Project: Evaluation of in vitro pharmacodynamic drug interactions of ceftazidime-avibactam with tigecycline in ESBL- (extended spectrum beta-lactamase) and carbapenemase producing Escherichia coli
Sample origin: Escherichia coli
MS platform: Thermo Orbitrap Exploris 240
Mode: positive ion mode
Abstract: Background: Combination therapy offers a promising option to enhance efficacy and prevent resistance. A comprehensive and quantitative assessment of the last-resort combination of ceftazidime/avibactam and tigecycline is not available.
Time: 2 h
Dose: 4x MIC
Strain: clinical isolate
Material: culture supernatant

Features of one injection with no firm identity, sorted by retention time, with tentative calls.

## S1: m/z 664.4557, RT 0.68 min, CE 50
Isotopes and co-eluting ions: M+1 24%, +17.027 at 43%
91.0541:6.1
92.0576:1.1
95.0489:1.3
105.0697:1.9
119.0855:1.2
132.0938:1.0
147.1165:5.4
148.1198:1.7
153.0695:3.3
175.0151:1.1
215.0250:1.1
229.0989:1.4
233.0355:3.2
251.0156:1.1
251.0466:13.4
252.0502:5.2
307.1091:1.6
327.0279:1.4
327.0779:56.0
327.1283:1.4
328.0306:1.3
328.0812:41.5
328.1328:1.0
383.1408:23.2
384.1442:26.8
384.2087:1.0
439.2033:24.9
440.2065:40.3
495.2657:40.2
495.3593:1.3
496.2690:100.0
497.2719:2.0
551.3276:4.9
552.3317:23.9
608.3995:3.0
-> The ion is C42H64O4P+. What was isolated is the M+1 isotope of that ion.

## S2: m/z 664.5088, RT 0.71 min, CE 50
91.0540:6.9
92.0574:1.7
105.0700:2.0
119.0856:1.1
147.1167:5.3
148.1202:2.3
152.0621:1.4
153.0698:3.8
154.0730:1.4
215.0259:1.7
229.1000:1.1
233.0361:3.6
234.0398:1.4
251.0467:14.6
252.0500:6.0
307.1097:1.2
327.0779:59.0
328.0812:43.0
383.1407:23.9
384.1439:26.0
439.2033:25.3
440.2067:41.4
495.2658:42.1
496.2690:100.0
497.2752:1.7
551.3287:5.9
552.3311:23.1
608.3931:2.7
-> By mass alone: 147.1167 C11H15+, 91.0540 C7H7+. No formula scored well. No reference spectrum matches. The spectrum may be mixed.

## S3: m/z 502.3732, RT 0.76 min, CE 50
57.0699:57.3 C4H9+
59.0493:20.6 C3H7O+
70.0649:96.0
71.0856:62.6 C5H11+
89.0598:84.6
91.0543:29.7 C7H7+
93.0698:27.2 C7H9+
116.0705:100.0
121.0652:47.3 C8H9O+
133.0868:30.1
133.1011:36.3 C10H13+
146.9290:18.5
149.0960:27.0 C10H13O+
165.0898:24.4
260.0504:18.3
317.8232:17.8
-> Ion formula probably C27H52NO7+. The call may need more than this one scan. The spectrum may be mixed.

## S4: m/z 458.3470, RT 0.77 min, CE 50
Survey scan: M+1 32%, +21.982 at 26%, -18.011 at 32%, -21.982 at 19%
57.0699:100.0 C4H9+
71.0854:41.8 C5H11+
78.8982:34.0
89.0595:75.3
107.9867:32.4
121.0647:82.4 C8H9O+
165.0914:39.6 C10H13O2+
218.1933:33.7
377.1946:33.4
396.0218:31.9
-> Ion formula probably C25H48NO6+.

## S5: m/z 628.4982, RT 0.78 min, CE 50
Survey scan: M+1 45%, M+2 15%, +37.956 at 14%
71.0856:33.1 C5H11+
73.0468:27.3
85.1011:24.3 C6H13+
89.0597:100.0 C4H9O2+
133.0860:34.4 C6H13O3+
161.9444:15.1
170.8158:18.5
224.9050:14.1
242.8000:18.6
413.8545:15.6
-> C32H70NO10+; most likely C32H66O10 as [M+NH4]+. No structure assigned. Likely class: Organooxygen compounds.
Ranked candidates for C32H66O10 [M+NH4]+: 48% CCCCCCCCCCCCCCOCCOCCOCCOCCOCCOCCOCCOCCOCCO | 12% CCCCCCCCCCCCOCCOCCOCCOCCOCCOCCOCCOCCOCCOCC | 3% CCCCCCCCCCCCOCC(C)OCC(C)OCCOCCOCCOCCOCCOCCOCCO | 37% not listed

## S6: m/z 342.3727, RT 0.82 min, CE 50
55.0541:10.9 C4H7+
56.0495:1.2
57.0698:1.8
58.0652:1.9
69.0698:3.3
70.0650:6.7 C4H8N+
72.0807:6.9 C4H10N+
81.0698:6.3 C6H9+
82.0650:1.0
83.0855:1.0
84.0806:1.1
86.0964:4.8 C5H12N+
87.0442:1.4
98.0061:1.2
98.0964:100.0 C6H12N+
112.1122:3.0
126.1275:1.2
169.1698:2.5
181.1337:1.4
182.1373:1.2
183.0949:2.2
186.2219:2.2
197.1312:1.7
197.1647:18.4
225.1589:1.8
243.1705:1.6
342.3729:13.2 precursor
-> Ion formula probably C22H48NO+. The spectrum may be mixed.

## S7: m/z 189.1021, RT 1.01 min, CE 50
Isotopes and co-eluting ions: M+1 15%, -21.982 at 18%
44.0494:4.8 C2H6N+
44.9194:1.4
72.0808:7.2
84.0809:1.7 C5H10N+
86.0962:8.5
108.0442:3.3 C6H6NO+
109.0522:1.8 C6H7NO+•
134.0596:5.8 C8H8NO+
135.0678:4.2 C8H9NO+•
148.0621:1.5 C8H8N2O+•
148.0754:2.1 C9H10NO+
149.0838:2.0 C9H11NO+•
150.1750:1.3
155.9856:1.4
172.0749:1.9 C11H10NO+
189.1020:100.0 precursor
-> The ion is C11H13N2O+.

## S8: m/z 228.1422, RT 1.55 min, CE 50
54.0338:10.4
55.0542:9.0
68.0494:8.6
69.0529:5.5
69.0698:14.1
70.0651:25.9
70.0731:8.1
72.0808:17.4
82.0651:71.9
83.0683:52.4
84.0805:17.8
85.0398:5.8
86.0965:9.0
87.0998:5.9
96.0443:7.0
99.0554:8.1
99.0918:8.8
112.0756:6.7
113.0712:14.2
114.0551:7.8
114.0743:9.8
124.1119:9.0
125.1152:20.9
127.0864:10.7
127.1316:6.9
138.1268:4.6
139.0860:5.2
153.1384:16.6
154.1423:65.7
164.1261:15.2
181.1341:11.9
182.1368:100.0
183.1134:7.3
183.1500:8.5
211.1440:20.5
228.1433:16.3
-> The ion is C11H19N2O3+. What was isolated is the M+1 isotope of that ion.

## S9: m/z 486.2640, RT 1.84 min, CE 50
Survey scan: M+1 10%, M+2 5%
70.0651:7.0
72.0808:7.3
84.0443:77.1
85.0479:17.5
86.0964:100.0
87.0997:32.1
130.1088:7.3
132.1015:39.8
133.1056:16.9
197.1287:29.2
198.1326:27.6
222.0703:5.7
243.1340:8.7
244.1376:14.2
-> The ion is C22H37N4O8+. What was isolated is the M+1 isotope of that ion.

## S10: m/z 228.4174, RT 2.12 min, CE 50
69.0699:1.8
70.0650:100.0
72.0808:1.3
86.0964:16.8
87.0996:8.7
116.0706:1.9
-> No formula scored well. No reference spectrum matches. The spectrum may be mixed.

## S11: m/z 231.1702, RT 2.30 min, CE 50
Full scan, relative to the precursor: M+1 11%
55.0542:11.5 C4H7+
69.0698:5.4 C5H9+
72.0807:100.0 C4H10N+
86.0963:94.4 C5H12N+
118.0863:1.5
132.1018:2.5
-> Tentatively ValylIsoleucine, CCC(C)C(NC(=O)C(N)C(C)C)C(=O)O or a related isomer (C11H22N2O3, [M+H]+). Likely class: Carboxylic acids and derivatives.

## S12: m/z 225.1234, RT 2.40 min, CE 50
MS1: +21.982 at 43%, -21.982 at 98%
52.0117:13.6
55.0541:17.9 C4H7+
58.0649:16.7 C3H8N+
69.0699:22.5 C5H9+
70.0650:22.6 C4H8N+
83.0605:21.3 C4H7N2+
84.0444:96.2 C4H6NO+
84.0808:54.8 C5H10N+
85.0398:38.4 C3H5N2O+
86.0599:18.2 C4H8NO+
86.0965:100.0 C5H12N+
98.0602:64.0 C5H8NO+
111.0555:41.9 C5H7N2O+
112.0759:23.1 C6H10NO+
113.0343:13.9 C4H5N2O2+
113.1076:31.2 C6H13N2+
129.0662:12.8 C5H9N2O2+
137.9549:18.2
141.1021:43.1 C7H13N2O+
151.1220:19.9 C9H15N2+
152.1434:21.3
161.1064:22.4 C10H13N2+
197.1290:41.4 C10H17N2O2+
197.1652:23.7
207.1129:19.7 C11H15N2O2+
225.1236:60.3 precursor
-> Ion formula probably C11H17N2O3+.

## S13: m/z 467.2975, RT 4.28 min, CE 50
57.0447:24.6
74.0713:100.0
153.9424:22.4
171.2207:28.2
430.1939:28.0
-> By mass alone: 74.0713 C2H8N3+, 57.0447 C2H5N2+. No formula scored well. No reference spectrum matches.

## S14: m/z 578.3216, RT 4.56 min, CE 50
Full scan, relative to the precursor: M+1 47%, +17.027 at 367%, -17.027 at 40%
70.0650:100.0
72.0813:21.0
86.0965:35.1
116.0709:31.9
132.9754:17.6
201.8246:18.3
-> By mass alone: 116.0709 C5H10NO2+, 86.0965 C5H12N+, 70.0650 C4H8N+. Commonly read as 86.0965 (leucine or isoleucine immonium), 70.0650 (proline immonium), though other structures fit. Candidate ion formulas, none certain: C33H44N3O6+ (score 0.15, explains 62%). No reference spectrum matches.

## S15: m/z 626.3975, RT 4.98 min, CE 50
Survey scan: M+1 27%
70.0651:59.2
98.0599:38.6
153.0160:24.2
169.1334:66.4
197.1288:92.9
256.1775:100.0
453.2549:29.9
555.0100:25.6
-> By mass alone: 169.1334 C9H17N2O+, 98.0599 C5H8NO+, 70.0651 C4H8N+. Commonly read as 70.0651 (proline immonium), though other structures fit. No formula scored well. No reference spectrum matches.

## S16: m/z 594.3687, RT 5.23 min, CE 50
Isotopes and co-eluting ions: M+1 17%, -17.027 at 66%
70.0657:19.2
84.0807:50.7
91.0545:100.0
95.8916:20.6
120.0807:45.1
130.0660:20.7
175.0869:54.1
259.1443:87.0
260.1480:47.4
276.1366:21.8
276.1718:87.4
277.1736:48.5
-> By mass alone: 120.0807 C8H10N+, 91.0545 C7H7+, 84.0807 C5H10N+. Commonly read as 120.0807 (phenylalanine immonium), 91.0545 (benzyl or tropylium), 84.0807 (lysine or pipecolate immonium), though other structures fit. No formula scored well. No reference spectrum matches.
